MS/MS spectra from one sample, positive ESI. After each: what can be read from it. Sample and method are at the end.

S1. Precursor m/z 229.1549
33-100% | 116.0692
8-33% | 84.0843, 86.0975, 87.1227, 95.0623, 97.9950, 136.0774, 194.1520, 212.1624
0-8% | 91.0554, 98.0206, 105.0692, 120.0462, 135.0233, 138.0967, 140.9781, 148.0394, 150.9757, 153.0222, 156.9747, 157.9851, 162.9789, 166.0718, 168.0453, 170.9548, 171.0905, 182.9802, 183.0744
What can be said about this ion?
Ion C11H21N2O3+, likely [M+H]+ of C11H20N2O3; structure open. Elutes at 0.9 min.

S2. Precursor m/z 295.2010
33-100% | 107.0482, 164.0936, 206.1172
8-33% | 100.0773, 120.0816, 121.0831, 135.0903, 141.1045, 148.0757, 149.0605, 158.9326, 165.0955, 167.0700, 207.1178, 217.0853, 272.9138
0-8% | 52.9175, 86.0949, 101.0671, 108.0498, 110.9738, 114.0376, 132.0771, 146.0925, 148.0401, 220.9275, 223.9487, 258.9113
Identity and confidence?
Ion C16H27N2O3+, likely [M+H]+ of C16H26N2O3; structure open. This scan alone may not settle the call. Elutes at 1.0 min.
Assigned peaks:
m/z 107.0482 C7H7O+
m/z 120.0816 C8H10N+
m/z 148.0401 C8H6NO2+
m/z 148.0757 C9H10NO+
m/z 149.0605 C9H9O2+
m/z 164.0936 C9H12N2O+•
m/z 167.0700 C9H11O3+
m/z 206.1172 C12H16NO2+ (C4H11NO lost)

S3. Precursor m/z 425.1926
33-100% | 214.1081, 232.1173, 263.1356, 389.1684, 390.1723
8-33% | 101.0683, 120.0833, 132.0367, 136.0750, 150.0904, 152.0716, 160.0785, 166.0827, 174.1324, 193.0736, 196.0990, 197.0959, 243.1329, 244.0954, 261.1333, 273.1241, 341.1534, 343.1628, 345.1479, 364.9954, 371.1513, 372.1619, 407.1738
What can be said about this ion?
Ion formula probably C21H25N6O4+. Elutes at 1.1 min.
Candidates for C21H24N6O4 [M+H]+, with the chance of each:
Cc1ccccc1Nc1nc(N)nc(COC(=O)C(NC(=O)c2ccco2)C(C)C)n1 0.20
other 0.80
Assigned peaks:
m/z 136.0750 C8H10NO+
m/z 150.0904 C9H12NO+
m/z 166.0827 C4H12N3O4+
m/z 193.0736 C10H11NO3+•
m/z 196.0990 C13H12N2+•
m/z 197.0959 C14H13O+
m/z 232.1173 C11H14N5O+
m/z 243.1329 C11H19N2O4+
m/z 244.0954 C14H14NO3+
m/z 261.1333 C13H17N4O2+
m/z 263.1356 C12H17N5O2+•
m/z 273.1241 C15H17N2O3+

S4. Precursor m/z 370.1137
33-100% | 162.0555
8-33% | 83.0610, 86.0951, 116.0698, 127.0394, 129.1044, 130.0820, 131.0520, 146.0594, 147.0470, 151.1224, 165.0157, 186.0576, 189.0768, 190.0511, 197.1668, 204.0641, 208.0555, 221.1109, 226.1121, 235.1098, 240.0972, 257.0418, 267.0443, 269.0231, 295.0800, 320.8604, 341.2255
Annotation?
Ion formula probably C16H20NO9+. This scan alone may not settle the call. Elutes at 1.2 min.
Assigned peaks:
m/z 116.0698 C5H10NO2+
m/z 127.0394 C6H7O3+
m/z 146.0594 C9H8NO+
m/z 162.0555 C9H8NO2+
m/z 189.0768 C8H13O5+
m/z 204.0641 C11H10NO3+
m/z 240.0972 C12H16O5+•
m/z 295.0800 C14H15O7+ (C2H5NO2 lost)

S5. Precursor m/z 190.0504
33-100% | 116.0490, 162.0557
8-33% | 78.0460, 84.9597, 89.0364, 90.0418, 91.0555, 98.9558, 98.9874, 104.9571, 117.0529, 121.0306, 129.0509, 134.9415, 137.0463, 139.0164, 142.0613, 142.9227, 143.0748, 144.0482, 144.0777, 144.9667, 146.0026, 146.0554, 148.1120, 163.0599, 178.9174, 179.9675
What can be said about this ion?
Ion C10H8NO3+, likely [M+H]+ of C10H7NO3; structure open. Some main peaks are unassigned, so the spectrum may be mixed. Elutes at 1.2 min.

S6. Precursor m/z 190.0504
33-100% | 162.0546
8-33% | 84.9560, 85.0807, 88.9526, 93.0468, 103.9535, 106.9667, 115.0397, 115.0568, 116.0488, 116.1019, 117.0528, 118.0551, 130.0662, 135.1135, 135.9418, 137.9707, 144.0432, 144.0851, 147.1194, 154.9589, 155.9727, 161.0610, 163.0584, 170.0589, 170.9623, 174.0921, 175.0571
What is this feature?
Ion C10H8NO3+, likely [M+H]+ of C10H7NO3; structure open. Elutes at 1.3 min.
Assigned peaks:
m/z 116.0488 C8H6N+ (C2H2O3 lost)
m/z 144.0432 C9H6NO+ (CH2O2 lost)
m/z 162.0546 C9H8NO2+ (CO lost)

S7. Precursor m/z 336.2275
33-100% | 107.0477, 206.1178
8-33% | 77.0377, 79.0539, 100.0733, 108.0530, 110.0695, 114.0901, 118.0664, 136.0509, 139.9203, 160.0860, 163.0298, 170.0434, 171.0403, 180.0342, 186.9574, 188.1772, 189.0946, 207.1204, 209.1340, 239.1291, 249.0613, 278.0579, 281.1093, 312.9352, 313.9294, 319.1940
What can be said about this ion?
Ion C18H30N3O3+, likely [M+H]+ of C18H29N3O3; structure open. This scan alone may not settle the call. Elutes at 1.3 min.
Candidates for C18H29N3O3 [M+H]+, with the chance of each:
CC(=O)NCCCCNCCCNC(=O)CCc1ccc(O)cc1 (in silico) 0.20
other 0.80
Assigned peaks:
m/z 77.0377 C6H5+
m/z 79.0539 C6H7+
m/z 107.0477 C5H5N3+•
m/z 114.0901 C6H12NO+
m/z 136.0509 C6H6N3O+
m/z 160.0860 C9H10N3+
m/z 206.1178 C12H16NO2+

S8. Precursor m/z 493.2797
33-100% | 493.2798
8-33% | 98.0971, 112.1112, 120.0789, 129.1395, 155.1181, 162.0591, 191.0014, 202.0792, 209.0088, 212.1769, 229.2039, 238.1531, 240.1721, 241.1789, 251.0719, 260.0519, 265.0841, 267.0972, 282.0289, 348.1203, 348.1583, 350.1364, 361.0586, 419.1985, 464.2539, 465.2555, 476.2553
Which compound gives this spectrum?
Ion formula probably C28H37N4O4+. This spectrum alone may not be enough to confirm it. Elutes at 1.5 min.
Candidates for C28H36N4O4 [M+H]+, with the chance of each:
O=C1C2c3cc(ccc3OC2c2ccc(O)cc2)C2CC(O)=NCCCN1CCCCNCCCN2 0.26
O=C1CC2NCCCNCCCCN(CCCN1)C(=O)C=Cc1ccc(O)c(c1)Oc1ccc2cc1 0.06
O=C1CC2NCCCNCCCCN(CCCN1)C(=O)C1c3c(cccc32)OC1c1ccc(O)cc1 0.04
other 0.64
Assigned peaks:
m/z 98.0971 C6H12N+
m/z 112.1112 C7H14N+
m/z 129.1395 C7H17N2+
m/z 155.1181 C8H15N2O+
m/z 238.1531 C12H20N3O2+
m/z 241.1789 C14H25O3+
m/z 260.0519 C11H8N4O4+•
m/z 348.1583 C22H22NO3+
m/z 419.1985 C25H27N2O4+ (C3H10N2 lost)
m/z 464.2539 C27H34N3O4+ (CH3N lost)
m/z 476.2553 C28H34N3O4+ (NH3 lost)
m/z 493.2798 C28H37N4O4+ (precursor)

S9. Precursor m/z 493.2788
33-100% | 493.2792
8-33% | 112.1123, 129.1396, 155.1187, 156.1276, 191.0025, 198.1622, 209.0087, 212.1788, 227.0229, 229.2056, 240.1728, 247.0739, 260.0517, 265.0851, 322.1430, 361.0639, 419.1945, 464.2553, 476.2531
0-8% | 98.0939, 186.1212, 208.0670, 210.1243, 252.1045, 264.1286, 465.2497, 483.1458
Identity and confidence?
Ion formula probably C28H37N4O4+. This spectrum alone may not be enough to confirm it. Elutes at 1.5 min.

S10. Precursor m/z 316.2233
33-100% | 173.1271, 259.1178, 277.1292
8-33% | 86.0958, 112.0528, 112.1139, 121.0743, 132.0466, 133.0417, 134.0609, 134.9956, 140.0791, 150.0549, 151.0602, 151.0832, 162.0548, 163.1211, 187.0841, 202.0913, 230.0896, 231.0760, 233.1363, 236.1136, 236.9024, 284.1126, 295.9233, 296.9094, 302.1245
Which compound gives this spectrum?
Ion formula probably C15H30N3O4+. This spectrum alone may not be enough to confirm it. Some main peaks are unassigned, so the spectrum may be mixed. Elutes at 2.0 min.

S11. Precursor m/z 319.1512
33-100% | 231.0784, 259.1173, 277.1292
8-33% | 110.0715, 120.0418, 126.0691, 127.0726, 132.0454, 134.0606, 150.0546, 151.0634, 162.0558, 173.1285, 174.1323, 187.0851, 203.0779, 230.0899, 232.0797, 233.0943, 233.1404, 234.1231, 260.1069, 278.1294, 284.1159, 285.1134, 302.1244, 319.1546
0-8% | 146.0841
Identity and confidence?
Ion C14H19N6O3+, likely [M+H]+ of C14H18N6O3; structure open. This scan alone may not settle the call. Elutes at 2.0 min.
Assigned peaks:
m/z 110.0715 C5H8N3+
m/z 132.0454 C8H6NO+
m/z 134.0606 C8H8NO+
m/z 150.0546 C8H8NO2+
m/z 151.0634 C8H9NO2+•
m/z 162.0558 C9H8NO2+
m/z 230.0899 C10H10N6O+•
m/z 233.1404 C12H17N4O+ (C2H2N2O2 lost)
m/z 234.1231 C12H16N3O2+ (C2H3N3O lost)
m/z 259.1173 C13H15N4O2+ (CH4N2O lost)
m/z 277.1292 C13H17N4O3+ (CH2N2 lost)
m/z 284.1159 C14H14N5O2+ (H2O + NH3 lost)
m/z 302.1244 C14H16N5O3+ (NH3 lost)
m/z 319.1546 C14H19N6O3+ (precursor)

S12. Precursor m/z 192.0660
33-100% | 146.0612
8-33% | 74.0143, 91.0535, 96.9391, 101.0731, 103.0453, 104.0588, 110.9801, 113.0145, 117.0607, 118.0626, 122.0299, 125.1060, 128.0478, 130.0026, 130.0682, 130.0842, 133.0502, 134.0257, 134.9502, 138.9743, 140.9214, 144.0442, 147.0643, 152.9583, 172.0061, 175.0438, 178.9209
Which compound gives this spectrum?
Ion C10H10NO3+, likely [M+H]+ of C10H9NO3; structure open. Elutes at 2.1 min.

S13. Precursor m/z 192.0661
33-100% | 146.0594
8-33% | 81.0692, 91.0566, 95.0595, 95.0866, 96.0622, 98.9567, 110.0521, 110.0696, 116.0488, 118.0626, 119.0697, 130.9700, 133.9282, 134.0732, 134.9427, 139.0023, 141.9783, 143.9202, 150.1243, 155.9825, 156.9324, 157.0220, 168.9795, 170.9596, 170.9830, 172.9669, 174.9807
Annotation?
Ion C10H10NO3+, likely [M+H]+ of C10H9NO3; structure open. Some main peaks are unassigned, so the spectrum may be mixed. Elutes at 2.1 min.

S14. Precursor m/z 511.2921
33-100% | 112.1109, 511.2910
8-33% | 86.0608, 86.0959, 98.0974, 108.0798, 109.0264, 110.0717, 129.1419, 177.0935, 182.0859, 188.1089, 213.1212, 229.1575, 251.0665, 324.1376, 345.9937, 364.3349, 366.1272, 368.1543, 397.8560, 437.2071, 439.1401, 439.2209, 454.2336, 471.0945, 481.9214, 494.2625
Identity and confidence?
Losses from the precursor: NH3 to 494.2625. By mass alone: 112.1109 C7H14N+, 98.0974 C6H12N+, 86.0959 C5H12N+, 86.0608 C4H8NO+. Elutes at 2.2 min.

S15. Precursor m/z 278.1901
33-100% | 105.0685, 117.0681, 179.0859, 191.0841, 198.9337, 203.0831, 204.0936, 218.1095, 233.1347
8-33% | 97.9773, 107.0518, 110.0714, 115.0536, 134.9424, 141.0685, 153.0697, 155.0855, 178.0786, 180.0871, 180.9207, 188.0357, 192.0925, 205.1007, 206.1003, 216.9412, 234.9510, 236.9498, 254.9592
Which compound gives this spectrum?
Composition C20H24N+; not identified further. Elutes at 2.3 min.

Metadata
Organism: Mus musculus
MS platform: maXis
Material: feces
Treatment stage: Pre-treatment
Time: d2 before treamtent
Method: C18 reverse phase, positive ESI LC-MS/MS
Treatment: 3SL in drinking water
